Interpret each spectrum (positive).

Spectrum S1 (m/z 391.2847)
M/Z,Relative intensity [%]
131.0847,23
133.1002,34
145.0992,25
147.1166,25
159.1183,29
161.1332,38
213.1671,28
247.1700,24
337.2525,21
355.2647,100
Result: The ion is C24H39O4+. A better scan would help confirm this. Retention time: 5.2 min.

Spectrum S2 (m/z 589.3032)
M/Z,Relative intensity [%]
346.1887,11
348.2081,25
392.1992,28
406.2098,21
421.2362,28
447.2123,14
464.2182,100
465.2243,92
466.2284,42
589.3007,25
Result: C33H41N4O6+; most likely C33H40N4O6 as [M+H]+. No structure assigned. Likely class: Tetrapyrroles and derivatives. Retention time: 5.0 min.
Peaks: 346.1887 C19H26N2O4+•; 348.2081 C24H28O2+•; 406.2098 C21H30N2O6+•; 421.2362 C27H33O4+; 464.2182 C26H30N3O5+; 465.2243 C26H31N3O5+•; 589.3007 C33H41N4O6+ (precursor)
Structure candidates for C33H40N4O6 [M+H]+, most likely first: 0.13 CC=C1C(=CC2=NC(=Cc3[nH]c(CC4NC(=O)C(CC)=C4C)c(C)c3CCC(=O)O)C(CCC(=O)O)=C2C)NC(=O)C1C (in silico); 0.87 other

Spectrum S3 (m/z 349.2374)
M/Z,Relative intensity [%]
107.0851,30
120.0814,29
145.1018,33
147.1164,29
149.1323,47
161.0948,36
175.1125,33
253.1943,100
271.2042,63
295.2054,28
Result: Mass differences fit 3 H2O to 295.2054. Low-mass fragments fit 149.1323 C11H17+, 147.1164 C11H15+, 107.0851 C8H11+. Retention time: 4.2 min.

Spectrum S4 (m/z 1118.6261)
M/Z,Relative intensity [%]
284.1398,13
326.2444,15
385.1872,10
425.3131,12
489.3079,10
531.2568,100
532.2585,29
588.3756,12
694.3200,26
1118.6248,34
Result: Best ion formula, uncertain: C56H84N11O13+. Much of the strong signal is not assigned to this ion. Retention time: 4.5 min.

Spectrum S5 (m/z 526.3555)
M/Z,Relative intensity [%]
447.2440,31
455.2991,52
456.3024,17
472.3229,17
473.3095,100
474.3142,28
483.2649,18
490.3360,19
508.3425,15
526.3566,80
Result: Best ion formula, uncertain: C29H52NO5S+. A better scan would help confirm this. Retention time: 5.2 min.

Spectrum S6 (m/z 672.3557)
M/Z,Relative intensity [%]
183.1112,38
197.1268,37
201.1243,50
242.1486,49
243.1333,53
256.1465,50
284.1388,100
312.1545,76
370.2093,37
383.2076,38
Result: Unassigned. Retention time: 4.6 min.

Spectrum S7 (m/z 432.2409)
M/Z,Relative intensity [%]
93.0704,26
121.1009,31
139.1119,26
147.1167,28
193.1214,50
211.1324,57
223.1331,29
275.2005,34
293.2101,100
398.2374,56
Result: Best ion formula, uncertain: C21H38NO6S+. Retention time: 4.6 min.
Peaks: 93.0704 C7H9+; 121.1009 C9H13+; 139.1119 C9H15O+; 147.1167 C11H15+; 193.1214 C12H17O2+; 211.1324 C12H19O3+; 223.1331 C13H19O3+; 275.2005 C18H27O2+; 293.2101 C18H29O3+

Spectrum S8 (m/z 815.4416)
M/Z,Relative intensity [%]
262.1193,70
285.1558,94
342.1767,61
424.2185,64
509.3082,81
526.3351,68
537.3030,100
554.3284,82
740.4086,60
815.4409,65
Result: C38H59N10O10+; most likely C38H58N10O10 as [M+H]+. No structure assigned. Likely class: Polypeptides. Retention time: 4.3 min.
Peaks: 262.1193 C15H18O4+•; 342.1767 C14H24N5O5+; 554.3284 C25H44N7O7+; 740.4086 C36H54N9O8+; 815.4409 C38H59N10O10+ (precursor)

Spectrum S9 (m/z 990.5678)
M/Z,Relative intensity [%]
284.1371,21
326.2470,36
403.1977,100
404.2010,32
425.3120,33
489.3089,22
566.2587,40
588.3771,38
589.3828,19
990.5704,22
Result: Best ion formula, uncertain: C51H76N9O11+. Retention time: 4.6 min.
Peaks: 284.1371 C12H14N9+; 326.2470 C22H32NO+; 990.5704 C51H76N9O11+ (precursor)

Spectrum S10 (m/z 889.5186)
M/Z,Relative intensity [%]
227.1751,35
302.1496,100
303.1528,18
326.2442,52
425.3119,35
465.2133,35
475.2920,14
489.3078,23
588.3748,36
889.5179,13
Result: Tentatively CC(C)CC(N)C(=O)NC(CC(C)C)C(=O)NC(C(=O)NC(C(=O)NC(Cc1ccc(O)cc1)C(=O)N1CCCC1C(=O)NC(Cc1c[nH]c2ccccc12)C(=O)O)C(C)C)C(C)C or a related isomer (C47H68N8O9, [M+H]+). Likely class: Polypeptides. Retention time: 4.7 min.
Peaks: 227.1751 C12H23N2O2+; 302.1496 C16H20N3O3+; 326.2442 C17H32N3O3+; 588.3748 C31H50N5O6+; 889.5179 C47H69N8O9+ (precursor)
Structure candidates for C47H68N8O9 [M+H]+, most likely first: 0.67 CC(C)CC(N)C(=O)NC(CC(C)C)C(=O)NC(C(=O)NC(C(=O)NC(Cc1ccc(O)cc1)C(=O)N1CCCC1C(=O)NC(Cc1c[nH]c2ccccc12)C(=O)O)C(C)C)C(C)C; 0.33 other

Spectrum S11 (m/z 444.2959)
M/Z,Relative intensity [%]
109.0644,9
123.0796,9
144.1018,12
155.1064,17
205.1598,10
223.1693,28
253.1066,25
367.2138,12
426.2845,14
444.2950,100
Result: Best ion formula, uncertain: C23H42NO7+. Retention time: 4.6 min.
Peaks: 109.0644 C7H9O+; 123.0796 C8H11O+; 144.1018 C7H14NO2+; 155.1064 C9H15O2+; 223.1693 C14H23O2+; 426.2845 C23H40NO6+; 444.2950 C23H42NO7+ (precursor)

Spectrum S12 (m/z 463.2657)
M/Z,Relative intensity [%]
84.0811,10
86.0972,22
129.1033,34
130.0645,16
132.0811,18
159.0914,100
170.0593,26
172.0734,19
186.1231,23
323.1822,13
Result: Low-mass fragments fit 159.0914 C10H11N2+, 132.0811 C9H10N+, 130.0645 C9H8N+, 84.0811 C5H10N+. Possible markers: 159.0914 (tryptophan immonium), 130.0645 (indole methylene). Retention time: 4.4 min.

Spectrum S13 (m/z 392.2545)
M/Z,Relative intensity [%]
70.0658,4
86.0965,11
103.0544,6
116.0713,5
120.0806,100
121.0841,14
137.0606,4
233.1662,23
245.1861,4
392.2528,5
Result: Tentatively Phe-Leu-Ile, CCC(C)C(NC(=O)C(CC(C)C)NC(=O)C(N)Cc1ccccc1)C(=O)O or a related isomer (C21H33N3O4, [M+H]+). Likely class: Polypeptides. Retention time: 4.2 min.
Peaks: 86.0965 C5H12N+; 103.0544 C8H7+; 116.0713 C5H10NO2+; 120.0806 C8H10N+; 392.2528 C21H34N3O4+ (precursor)

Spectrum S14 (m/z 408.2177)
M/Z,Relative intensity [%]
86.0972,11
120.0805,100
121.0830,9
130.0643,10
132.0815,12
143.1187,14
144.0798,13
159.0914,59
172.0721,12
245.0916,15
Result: Low-mass fragments fit 159.0914 C10H11N2+, 120.0805 C8H10N+. Possible markers: 159.0914 (tryptophan immonium), 120.0805 (phenylalanine immonium). Retention time: 4.3 min.

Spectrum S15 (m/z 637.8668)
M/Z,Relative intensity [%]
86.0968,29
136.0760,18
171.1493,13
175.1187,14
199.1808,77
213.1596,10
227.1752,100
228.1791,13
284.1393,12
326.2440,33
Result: Low-mass fragments fit 171.1493 C9H19N2O+, 86.0968 C5H12N+. Possible markers: 86.0968 (leucine or isoleucine immonium). Retention time: 4.3 min.

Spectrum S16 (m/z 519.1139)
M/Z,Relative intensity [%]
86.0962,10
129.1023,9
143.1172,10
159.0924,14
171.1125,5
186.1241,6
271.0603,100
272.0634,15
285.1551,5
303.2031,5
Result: C24H23O13+; most likely C24H22O13 as [M+H]+. No structure assigned. A better scan would help confirm this. Retention time: 4.2 min.
Peaks: 271.0603 C15H11O5+
Structure candidates, most likely first: 0.04 Pelargonidin 3-O-(6-O-malonyl-glucoside), O=C(O)CC(=O)OCC1OC(Oc2cc3c(O)cc(O)cc3[o+]c2-c2ccc(O)cc2)C(O)C(O)C1O as [M]+; 0.04 Malonylgenistin, O=C(O)CC(=O)OCC1OC(Oc2cc(O)c3c(=O)c(-c4ccc(O)cc4)coc3c2)C(O)C(O)C1O as [M+H]+; 0.04 O=C(O)CC(=O)OCC1OC(Oc2ccc3occ(-c4ccc(O)cc4)c(=O)c3c2O)C(O)C(O)C1O as [M+H]+; 0.88 other

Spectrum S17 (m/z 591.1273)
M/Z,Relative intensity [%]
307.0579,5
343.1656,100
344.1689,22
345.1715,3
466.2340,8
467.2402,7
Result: The ion is C32H24NaO10+. A better scan would help confirm this. Much of the strong signal is not assigned to this ion. Retention time: 4.5 min.

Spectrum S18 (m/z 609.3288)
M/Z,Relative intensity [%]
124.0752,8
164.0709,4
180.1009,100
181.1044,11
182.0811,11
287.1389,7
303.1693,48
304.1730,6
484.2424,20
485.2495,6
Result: C33H45N4O7+; most likely C33H44N4O7 as [M+H]+. No structure assigned. Likely class: Tetrapyrroles and derivatives. Retention time: 4.9 min.
Peaks: 124.0752 C7H10NO+; 164.0709 C9H10NO2+; 180.1009 C10H14NO2+; 182.0811 C9H12NO3+; 287.1389 C16H19N2O3+; 303.1693 C17H23N2O3+; 484.2424 C26H34N3O6+
Structure candidates for C33H44N4O7 [M+H]+, most likely first: 0.30 CCC1=C(C)C(Cc2[nH]c(Cc3[nH]c(CC4NC(=O)C(C)=C4CCO)c(C)c3CCC(=O)O)c(CCC(=O)O)c2C)NC1=O; 0.04 CC=C1C(=O)NC(Cc2[nH]c(Cc3[nH]c(=CC4NC(=O)C(C)C4CC)c(=CO)c3CCC(=O)O)c(CCC(=O)O)c2C)C1C; 0.04 CCC1C(=O)NC(Cc2[nH]c(Cc3[nH]c(C=C4NC(=O)C(C)C4CC)c(C)c3CCC(=O)O)c(CCC(=O)O)c2C)C1=CO; 0.62 other

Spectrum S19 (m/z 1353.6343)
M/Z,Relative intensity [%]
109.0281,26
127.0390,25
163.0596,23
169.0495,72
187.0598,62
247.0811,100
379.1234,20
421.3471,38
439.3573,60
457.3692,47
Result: Best ion formula, uncertain: C63H101O31+. Likely class: Organooxygen compounds. Retention time: 4.7 min.
Peaks: 109.0281 C6H5O2+; 127.0390 C6H7O3+; 163.0596 C6H11O5+; 169.0495 C8H9O4+; 187.0598 C8H11O5+; 247.0811 C10H15O7+; 379.1234 C15H23O11+; 421.3471 C30H45O+; 439.3573 C30H47O2+

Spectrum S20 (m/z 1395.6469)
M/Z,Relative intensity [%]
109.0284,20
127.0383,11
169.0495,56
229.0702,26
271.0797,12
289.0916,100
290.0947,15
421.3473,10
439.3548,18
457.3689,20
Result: Low-mass fragments fit 169.0495 C8H9O4+, 127.0383 C6H7O3+, 109.0284 C6H5O2+. Retention time: 4.9 min.

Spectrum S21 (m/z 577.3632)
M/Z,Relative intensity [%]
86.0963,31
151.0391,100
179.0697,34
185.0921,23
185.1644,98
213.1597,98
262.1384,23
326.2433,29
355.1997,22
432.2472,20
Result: Low-mass fragments fit 86.0963 C5H12N+. Possible markers: 86.0963 (leucine or isoleucine immonium). Retention time: 4.2 min.

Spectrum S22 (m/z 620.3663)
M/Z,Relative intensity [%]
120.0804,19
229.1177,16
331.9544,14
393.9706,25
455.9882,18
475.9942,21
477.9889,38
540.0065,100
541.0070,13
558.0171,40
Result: C31H50N5O8+; most likely C31H49N5O8 as [M+H]+. No structure assigned. Much of the strong signal is not assigned to this ion. Retention time: 4.6 min.

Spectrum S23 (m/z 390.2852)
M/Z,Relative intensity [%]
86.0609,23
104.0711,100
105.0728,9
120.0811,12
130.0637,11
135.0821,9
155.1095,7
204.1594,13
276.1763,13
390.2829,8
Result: Best ion formula, uncertain: C20H40NO6+. Another ion of the same compound would help confirm this. Retention time: 4.5 min.
Peaks: 86.0609 C4H8NO+; 104.0711 C4H10NO2+; 120.0811 C8H10N+; 204.1594 C10H22NO3+; 390.2829 C20H40NO6+ (precursor)

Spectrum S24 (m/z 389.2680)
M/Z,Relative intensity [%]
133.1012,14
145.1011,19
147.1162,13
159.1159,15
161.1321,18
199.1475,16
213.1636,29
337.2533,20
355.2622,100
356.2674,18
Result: The ion is C24H37O4+. Likely class: Steroids and steroid derivatives. Retention time: 5.0 min.
Peaks: 133.1012 C10H13+; 145.1011 C11H13+; 147.1162 C11H15+; 159.1159 C12H15+; 161.1321 C12H17+; 199.1475 C15H19+; 213.1636 C16H21+

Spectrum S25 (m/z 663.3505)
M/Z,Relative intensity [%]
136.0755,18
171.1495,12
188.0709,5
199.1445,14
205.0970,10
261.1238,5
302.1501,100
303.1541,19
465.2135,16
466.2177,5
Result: [M+H]+ of C35H46N6O7; probably Tynorphin, CC(C)C(N)C(=O)NC(C(=O)NC(Cc1ccc(O)cc1)C(=O)N1CCCC1C(=O)NC(Cc1c[nH]c2ccccc12)C(=O)O)C(C)C or a near isomer. Likely class: Polypeptides. Retention time: 4.1 min.
Peaks: 136.0755 C8H10NO+; 171.1495 C9H19N2O+; 188.0709 C11H10NO2+; 199.1445 C10H19N2O2+; 205.0970 C11H13N2O2+; 261.1238 C14H17N2O3+; 302.1501 C16H20N3O3+; 465.2135 C25H29N4O5+
Structure candidates for C35H46N6O7 [M+H]+, most likely first: 0.76 Tynorphin, CC(C)C(N)C(=O)NC(C(=O)NC(Cc1ccc(O)cc1)C(=O)N1CCCC1C(=O)NC(Cc1c[nH]c2ccccc12)C(=O)O)C(C)C; 0.24 other

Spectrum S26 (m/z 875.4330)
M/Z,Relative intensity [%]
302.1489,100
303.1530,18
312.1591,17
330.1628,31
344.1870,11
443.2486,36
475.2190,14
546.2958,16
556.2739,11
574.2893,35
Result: Best ion formula, uncertain: C41H63N8O11S+. Retention time: 4.4 min.
Peaks: 330.1628 C18H24N3OS+; 344.1870 C21H22N5+

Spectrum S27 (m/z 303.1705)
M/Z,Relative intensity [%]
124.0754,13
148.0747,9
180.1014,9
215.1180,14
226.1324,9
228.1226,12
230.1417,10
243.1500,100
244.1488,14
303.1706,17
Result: The ion is C17H23N2O3+. Retention time: 5.2 min.

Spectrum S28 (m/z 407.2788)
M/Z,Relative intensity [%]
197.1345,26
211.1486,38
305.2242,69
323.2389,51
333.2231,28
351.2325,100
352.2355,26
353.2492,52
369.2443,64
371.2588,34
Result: The ion is C24H39O5+. A better scan would help confirm this. Retention time: 5.0 min.

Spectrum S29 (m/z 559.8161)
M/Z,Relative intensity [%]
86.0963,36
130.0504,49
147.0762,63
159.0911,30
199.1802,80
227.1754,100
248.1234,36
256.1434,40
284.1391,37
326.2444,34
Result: Low-mass fragments fit 159.0911 C10H11N2+, 147.0762 C5H11N2O3+, 86.0963 C5H12N+. Possible markers: 159.0911 (tryptophan immonium), 86.0963 (leucine or isoleucine immonium). Retention time: 4.5 min.

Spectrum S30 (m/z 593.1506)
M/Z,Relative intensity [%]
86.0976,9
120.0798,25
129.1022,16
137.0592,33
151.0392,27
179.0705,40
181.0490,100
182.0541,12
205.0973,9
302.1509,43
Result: Low-mass fragments fit 129.1022 C6H13N2O+. Retention time: 4.2 min.

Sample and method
Sample origin: Acinonyx jubatus
Mass spectrometer: maXis
Preparation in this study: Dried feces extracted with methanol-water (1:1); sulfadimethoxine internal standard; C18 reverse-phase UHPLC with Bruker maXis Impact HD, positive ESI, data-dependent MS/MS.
Run details: method: C18 positive ESI maXis; material: feces; health: healthy
Study: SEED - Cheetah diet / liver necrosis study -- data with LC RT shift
